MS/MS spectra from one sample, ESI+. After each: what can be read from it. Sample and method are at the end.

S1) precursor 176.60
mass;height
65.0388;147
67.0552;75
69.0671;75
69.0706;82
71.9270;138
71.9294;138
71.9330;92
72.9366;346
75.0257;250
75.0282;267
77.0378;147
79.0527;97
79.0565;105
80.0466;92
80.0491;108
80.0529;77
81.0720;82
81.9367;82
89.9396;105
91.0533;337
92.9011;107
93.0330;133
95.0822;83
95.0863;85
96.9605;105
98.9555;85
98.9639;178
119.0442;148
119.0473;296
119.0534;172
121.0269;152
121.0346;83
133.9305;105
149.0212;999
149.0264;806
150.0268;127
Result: Reads as inorganic or metal-containing ion. A better scan would help confirm this. (p = 0.78). tR 603 s.

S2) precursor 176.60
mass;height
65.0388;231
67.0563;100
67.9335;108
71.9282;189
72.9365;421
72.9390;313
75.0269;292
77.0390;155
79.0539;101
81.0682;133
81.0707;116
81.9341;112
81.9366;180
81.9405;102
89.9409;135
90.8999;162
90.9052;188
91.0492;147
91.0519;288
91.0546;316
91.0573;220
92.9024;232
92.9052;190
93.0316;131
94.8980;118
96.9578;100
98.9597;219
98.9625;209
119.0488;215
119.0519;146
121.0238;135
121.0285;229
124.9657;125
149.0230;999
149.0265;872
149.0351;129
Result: Reads as inorganic or metal-containing ion. A better scan would help confirm this. (p = 0.78). tR 604 s.

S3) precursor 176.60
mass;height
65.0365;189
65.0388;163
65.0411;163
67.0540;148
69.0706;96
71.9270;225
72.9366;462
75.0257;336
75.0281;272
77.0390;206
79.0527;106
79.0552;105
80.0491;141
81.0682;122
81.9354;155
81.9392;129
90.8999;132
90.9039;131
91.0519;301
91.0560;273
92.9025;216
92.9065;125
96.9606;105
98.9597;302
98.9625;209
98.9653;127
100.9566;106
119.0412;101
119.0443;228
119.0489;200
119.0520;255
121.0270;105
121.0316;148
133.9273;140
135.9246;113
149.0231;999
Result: Reads as inorganic or metal-containing ion. A better scan would help confirm this. (p = 0.78). tR 606 s.

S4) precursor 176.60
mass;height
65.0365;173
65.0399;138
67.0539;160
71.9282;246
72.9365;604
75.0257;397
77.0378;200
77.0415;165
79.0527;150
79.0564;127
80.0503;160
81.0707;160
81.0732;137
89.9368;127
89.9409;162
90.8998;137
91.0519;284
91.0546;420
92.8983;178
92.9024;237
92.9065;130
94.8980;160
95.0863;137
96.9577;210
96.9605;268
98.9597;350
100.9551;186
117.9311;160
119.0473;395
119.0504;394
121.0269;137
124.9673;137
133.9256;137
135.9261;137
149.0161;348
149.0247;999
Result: Reads as inorganic or metal-containing ion. A better scan would help confirm this. (p = 0.78). tR 607 s.

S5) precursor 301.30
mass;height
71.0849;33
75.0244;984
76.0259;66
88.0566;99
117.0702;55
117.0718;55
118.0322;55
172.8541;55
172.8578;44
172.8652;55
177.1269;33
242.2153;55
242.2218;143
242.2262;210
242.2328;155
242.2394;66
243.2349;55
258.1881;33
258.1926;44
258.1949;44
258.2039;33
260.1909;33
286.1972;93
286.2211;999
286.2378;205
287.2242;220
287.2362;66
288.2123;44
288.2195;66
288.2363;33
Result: Not annotated. tR 607 s.

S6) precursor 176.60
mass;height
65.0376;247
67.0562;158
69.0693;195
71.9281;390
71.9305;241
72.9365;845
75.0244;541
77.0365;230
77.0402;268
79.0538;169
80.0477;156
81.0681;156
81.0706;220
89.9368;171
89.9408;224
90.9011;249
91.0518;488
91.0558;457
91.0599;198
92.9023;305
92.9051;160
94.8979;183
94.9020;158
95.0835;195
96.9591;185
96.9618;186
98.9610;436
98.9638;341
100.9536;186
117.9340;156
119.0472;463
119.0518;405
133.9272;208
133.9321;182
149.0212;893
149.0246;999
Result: Reads as inorganic or metal-containing ion. A better scan would help confirm this. (p = 0.78). tR 608 s.

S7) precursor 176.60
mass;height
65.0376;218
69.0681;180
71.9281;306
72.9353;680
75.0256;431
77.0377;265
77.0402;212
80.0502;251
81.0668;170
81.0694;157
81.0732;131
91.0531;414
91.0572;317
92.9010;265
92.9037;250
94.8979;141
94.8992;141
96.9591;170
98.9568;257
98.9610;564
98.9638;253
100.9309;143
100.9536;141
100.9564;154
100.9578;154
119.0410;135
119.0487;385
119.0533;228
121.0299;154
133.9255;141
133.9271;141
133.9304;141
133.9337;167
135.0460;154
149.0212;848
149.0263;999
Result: Reads as inorganic or metal-containing ion. A better scan would help confirm this. (p = 0.78). tR 609 s.

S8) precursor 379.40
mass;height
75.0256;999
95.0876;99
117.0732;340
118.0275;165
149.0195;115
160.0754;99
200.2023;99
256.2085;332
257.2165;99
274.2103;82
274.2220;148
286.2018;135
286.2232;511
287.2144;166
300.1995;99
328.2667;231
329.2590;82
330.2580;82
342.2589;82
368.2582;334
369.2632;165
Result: Low-mass fragments fit 160.0754 C10H10NO+. tR 609 s.

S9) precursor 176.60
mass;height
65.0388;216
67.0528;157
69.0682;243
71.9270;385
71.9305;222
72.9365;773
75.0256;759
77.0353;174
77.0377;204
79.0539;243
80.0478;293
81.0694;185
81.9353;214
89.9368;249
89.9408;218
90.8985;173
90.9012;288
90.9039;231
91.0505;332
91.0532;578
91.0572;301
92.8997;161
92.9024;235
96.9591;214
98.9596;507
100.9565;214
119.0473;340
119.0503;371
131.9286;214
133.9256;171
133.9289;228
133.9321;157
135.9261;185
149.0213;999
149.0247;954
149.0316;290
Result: Reads as inorganic or metal-containing ion. A better scan would help confirm this. (p = 0.78). tR 609 s.

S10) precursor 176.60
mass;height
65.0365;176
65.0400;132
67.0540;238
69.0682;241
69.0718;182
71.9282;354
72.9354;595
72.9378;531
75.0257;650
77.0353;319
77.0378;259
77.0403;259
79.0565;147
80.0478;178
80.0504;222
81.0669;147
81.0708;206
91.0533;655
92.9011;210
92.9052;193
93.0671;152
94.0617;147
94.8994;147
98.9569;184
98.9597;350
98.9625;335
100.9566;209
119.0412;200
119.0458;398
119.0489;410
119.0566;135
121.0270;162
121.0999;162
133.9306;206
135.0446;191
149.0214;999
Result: Reads as inorganic or metal-containing ion. A better scan would help confirm this. (p = 0.78). tR 610 s.

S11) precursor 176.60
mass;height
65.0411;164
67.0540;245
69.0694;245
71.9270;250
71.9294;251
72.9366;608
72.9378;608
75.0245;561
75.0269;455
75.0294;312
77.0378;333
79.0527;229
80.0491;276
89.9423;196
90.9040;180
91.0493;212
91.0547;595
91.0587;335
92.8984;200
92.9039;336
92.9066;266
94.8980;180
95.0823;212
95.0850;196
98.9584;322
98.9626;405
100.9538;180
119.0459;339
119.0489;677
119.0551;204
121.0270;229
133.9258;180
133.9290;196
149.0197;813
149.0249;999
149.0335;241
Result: Reads as inorganic or metal-containing ion. A better scan would help confirm this. (p = 0.78). tR 611 s.

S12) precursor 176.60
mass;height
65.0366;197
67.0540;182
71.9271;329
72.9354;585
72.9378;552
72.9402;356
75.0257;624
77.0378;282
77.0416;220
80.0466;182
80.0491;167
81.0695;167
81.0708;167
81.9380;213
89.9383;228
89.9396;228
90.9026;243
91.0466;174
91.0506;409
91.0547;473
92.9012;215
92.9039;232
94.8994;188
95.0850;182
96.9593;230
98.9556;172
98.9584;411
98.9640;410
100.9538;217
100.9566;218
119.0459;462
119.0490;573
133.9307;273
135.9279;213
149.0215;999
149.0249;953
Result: Reads as inorganic or metal-containing ion. A better scan would help confirm this. (p = 0.78). tR 612 s.

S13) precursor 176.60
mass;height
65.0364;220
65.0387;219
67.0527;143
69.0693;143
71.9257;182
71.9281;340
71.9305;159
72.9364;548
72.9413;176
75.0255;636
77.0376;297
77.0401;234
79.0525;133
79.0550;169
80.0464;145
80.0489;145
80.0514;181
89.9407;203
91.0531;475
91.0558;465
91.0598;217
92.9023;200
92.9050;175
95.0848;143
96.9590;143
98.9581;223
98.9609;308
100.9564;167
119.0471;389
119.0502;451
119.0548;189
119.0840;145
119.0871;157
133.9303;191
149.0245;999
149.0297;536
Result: Reads as inorganic or metal-containing ion. A better scan would help confirm this. (p = 0.78). tR 613 s.

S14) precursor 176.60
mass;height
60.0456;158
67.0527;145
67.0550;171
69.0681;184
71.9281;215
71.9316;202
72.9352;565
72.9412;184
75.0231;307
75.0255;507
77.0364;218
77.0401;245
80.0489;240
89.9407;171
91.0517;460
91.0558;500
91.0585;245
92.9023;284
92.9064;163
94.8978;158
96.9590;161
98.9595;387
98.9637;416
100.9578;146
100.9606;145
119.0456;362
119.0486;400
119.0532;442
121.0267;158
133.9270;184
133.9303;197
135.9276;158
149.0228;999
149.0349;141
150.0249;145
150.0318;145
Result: Reads as inorganic or metal-containing ion. A better scan would help confirm this. (p = 0.78). tR 614 s.

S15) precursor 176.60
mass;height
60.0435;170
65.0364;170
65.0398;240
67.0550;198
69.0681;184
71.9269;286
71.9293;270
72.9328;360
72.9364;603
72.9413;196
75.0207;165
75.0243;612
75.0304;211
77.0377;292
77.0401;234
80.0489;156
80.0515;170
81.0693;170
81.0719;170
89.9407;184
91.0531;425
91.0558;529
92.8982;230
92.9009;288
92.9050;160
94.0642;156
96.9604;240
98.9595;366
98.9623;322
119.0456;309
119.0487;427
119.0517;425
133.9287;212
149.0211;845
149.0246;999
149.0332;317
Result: Reads as inorganic or metal-containing ion. A better scan would help confirm this. (p = 0.78). tR 615 s.

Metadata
Study organism: Water
Preparation in this study: Passive sampler HLB disks freeze-dried, spiked with isotope-labelled standards, extracted with acetone, exchanged to methanol; reversed-phase LC-HRMS, pre-defined or in-house method.
This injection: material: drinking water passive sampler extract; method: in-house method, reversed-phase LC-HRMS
